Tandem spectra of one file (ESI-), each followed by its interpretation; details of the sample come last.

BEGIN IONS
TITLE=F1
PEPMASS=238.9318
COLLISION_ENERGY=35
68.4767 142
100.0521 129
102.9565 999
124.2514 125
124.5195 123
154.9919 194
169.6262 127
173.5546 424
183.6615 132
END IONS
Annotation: Likely salt cluster ion: C3H3O6ClNa3-. A better scan would help confirm this. Confidence 0.93. RT 8.0 min.

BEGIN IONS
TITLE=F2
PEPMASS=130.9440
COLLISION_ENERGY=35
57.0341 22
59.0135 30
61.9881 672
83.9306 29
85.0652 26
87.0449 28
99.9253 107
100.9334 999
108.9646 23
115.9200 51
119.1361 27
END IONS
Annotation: Reads as inorganic or metal-containing ion. Confidence 0.80. RT 8.0 min.

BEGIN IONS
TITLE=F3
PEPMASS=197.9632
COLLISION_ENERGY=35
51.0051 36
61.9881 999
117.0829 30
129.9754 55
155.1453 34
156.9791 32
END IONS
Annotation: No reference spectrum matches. Formula candidates: C4H5ClNO4S- (51% of fragment height). RT 8.0 min.

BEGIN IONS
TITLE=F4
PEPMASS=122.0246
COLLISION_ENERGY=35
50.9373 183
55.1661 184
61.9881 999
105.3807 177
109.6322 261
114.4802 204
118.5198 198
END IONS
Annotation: Best ion formula, uncertain: C6H4NO2-. Much of the strong signal is not assigned to this ion. RT 8.1 min.

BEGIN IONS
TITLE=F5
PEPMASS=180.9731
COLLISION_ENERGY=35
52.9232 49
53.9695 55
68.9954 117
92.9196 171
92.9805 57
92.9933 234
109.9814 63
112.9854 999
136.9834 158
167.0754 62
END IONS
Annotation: Likely Trifluoroacetic acid, O=C(O)C(F)(F)F (C2HF3O2, [M-H+HCOONa]-). Likely class: Carboxylic acids and derivatives. Another ion of the same compound would help confirm this. Confidence 0.75. RT 8.1 min.

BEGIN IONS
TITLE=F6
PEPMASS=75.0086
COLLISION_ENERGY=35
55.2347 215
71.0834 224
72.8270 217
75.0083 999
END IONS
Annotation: Best ion formula, uncertain: C2H3O3-. A better scan would help confirm this. RT 8.1 min.

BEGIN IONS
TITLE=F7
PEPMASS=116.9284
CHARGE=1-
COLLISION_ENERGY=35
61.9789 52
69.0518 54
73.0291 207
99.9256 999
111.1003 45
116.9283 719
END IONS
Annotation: Reads as inorganic or metal-containing ion. A better scan would help confirm this. Confidence 0.78. RT 8.1 min.

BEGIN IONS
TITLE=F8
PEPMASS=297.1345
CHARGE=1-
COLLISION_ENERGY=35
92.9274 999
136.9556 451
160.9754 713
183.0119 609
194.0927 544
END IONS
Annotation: The ion is C15H21O6-. A better scan would help confirm this. Much of the strong signal is not assigned to this ion. RT 8.2 min.

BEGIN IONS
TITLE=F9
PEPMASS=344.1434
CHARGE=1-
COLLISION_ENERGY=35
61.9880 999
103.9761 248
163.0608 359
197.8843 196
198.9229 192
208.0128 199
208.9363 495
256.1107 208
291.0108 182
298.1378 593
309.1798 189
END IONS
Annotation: The ion is C16H23O8-. What was isolated is the M+1 isotope of that ion. RT 8.2 min.

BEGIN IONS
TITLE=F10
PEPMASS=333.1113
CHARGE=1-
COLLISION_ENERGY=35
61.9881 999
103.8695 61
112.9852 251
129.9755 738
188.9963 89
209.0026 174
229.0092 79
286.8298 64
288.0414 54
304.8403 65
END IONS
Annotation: The ion is C15H22ClO6-. Another ion of the same compound would help confirm this. Much of the strong signal is not assigned to this ion. RT 8.2 min.

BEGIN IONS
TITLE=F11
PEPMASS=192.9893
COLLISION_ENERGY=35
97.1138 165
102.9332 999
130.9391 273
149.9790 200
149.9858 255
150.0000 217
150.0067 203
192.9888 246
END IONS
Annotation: Reads as inorganic or metal-containing ion. Confidence 0.80. RT 8.2 min.

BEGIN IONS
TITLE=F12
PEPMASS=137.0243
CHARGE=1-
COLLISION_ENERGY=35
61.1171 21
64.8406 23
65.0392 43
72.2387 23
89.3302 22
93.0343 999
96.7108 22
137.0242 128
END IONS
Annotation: [M-H]- of C7H6O3; best candidate, uncertain: Salicylic acid, O=C(O)c1ccccc1O. Confidence 0.54. RT 8.2 min.
Possible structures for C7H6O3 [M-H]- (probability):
- Salicylic acid, O=C(O)c1ccccc1O, p=0.54
- 4-Hydroxybenzoic acid, O=C(O)c1ccc(O)cc1, p=0.13
- 5-oxocyclohexa-1,3-diene-1-carboxylic acid, O=C1C=CC=C(C(=O)O)C1, p=0.04
- not listed, p=0.29

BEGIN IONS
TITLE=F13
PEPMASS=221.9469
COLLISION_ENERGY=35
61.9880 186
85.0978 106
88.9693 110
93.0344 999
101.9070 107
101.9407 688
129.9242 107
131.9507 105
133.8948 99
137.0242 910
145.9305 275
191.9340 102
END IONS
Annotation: Reads as metal adduct ion. Confidence 0.56. The spectrum may be mixed. RT 8.2 min.

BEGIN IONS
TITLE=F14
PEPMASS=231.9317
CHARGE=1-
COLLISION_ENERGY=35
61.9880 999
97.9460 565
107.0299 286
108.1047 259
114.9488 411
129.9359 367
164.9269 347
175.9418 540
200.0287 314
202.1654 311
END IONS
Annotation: Reads as inorganic or metal-containing ion. Confidence 0.80. RT 8.2 min.

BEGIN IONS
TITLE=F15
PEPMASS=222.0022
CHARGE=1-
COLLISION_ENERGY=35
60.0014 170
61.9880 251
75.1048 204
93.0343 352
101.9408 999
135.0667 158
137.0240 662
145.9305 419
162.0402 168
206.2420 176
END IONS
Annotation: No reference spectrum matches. Formula: undetermined. The spectrum may be mixed. RT 8.2 min.

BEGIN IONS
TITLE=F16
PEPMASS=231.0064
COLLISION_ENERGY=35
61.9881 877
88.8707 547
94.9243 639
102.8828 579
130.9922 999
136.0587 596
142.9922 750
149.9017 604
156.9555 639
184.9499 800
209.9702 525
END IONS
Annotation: Reads as inorganic or metal-containing ion. Confidence 0.65. RT 8.2 min.

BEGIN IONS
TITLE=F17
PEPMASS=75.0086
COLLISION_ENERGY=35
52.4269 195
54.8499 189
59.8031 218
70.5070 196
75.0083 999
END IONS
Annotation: Best ion formula, uncertain: C2H3O3-. A better scan would help confirm this. RT 8.3 min.

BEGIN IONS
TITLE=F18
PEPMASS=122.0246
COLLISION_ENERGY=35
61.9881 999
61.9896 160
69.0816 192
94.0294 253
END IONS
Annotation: Best ion formula, uncertain: C6H4NO2-. A better scan would help confirm this. Much of the strong signal is not assigned to this ion. RT 8.3 min.

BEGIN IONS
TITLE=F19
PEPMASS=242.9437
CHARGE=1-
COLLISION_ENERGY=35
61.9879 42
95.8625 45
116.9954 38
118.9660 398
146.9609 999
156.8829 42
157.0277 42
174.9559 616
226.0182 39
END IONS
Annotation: Reads as inorganic or metal-containing ion. A better scan would help confirm this. Confidence 0.78. RT 8.3 min.

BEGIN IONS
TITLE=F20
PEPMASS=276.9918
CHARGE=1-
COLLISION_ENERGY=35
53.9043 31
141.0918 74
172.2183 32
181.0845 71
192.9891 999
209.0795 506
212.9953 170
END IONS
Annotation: Ion C6H4F6NaO4-, likely [M-H+HCOONa]- of C5H4F6O2; structure open. Another ion of the same compound would help confirm this. Confidence 0.87. RT 8.4 min.

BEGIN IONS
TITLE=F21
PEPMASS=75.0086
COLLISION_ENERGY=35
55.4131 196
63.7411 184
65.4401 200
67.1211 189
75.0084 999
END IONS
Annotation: Best ion formula, uncertain: C2H3O3-. A better scan would help confirm this. RT 8.4 min.

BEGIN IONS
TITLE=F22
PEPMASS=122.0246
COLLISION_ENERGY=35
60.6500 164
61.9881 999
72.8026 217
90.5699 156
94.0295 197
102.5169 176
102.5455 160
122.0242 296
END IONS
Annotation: Best ion formula, uncertain: C6H4NO2-. Much of the strong signal is not assigned to this ion. RT 8.4 min.

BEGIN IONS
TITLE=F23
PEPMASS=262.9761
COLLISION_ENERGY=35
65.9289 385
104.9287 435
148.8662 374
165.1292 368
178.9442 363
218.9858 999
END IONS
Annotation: Reads as inorganic or metal-containing ion. Confidence 0.65. RT 8.4 min.

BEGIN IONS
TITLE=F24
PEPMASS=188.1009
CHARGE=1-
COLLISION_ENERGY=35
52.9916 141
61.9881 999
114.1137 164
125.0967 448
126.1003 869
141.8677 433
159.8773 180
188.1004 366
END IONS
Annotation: The ion is C9H15O4-. What was isolated is the M+1 isotope of that ion. RT 8.4 min.

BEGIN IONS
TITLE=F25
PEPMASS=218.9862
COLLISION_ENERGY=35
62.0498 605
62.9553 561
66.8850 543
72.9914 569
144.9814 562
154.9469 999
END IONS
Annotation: Reads as inorganic or metal-containing ion. Confidence 0.65. RT 8.4 min.

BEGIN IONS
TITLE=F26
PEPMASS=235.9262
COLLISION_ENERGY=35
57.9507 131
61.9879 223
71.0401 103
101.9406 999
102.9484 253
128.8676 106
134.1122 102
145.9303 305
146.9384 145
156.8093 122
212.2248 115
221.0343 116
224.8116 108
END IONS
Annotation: Reads as inorganic or metal-containing ion. Confidence 0.80. RT 8.4 min.

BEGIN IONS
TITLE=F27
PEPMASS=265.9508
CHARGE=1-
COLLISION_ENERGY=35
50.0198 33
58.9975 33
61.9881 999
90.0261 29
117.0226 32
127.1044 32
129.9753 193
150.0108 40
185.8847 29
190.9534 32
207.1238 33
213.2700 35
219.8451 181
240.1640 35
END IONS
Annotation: Likely salt cluster ion: C3H3NO9Na3-. Confidence 0.97. RT 8.5 min.

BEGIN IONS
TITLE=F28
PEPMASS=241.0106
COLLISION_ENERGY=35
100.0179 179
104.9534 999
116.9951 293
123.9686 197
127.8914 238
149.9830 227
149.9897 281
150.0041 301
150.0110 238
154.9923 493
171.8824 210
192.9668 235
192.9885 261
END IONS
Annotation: Best ion formula, uncertain: C6H4F7O2-. A better scan would help confirm this. Much of the strong signal is not assigned to this ion. RT 8.5 min.

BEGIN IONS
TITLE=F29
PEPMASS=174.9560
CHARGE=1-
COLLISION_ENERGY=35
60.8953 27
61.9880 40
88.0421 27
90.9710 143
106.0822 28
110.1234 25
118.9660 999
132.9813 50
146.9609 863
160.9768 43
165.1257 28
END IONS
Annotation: Likely calcium adduct ion: CaC3H3O6-. Confidence 0.89. RT 8.5 min.

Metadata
Species: Vibrio cholerae
MS platform: Thermo Fusion Orbitrap
This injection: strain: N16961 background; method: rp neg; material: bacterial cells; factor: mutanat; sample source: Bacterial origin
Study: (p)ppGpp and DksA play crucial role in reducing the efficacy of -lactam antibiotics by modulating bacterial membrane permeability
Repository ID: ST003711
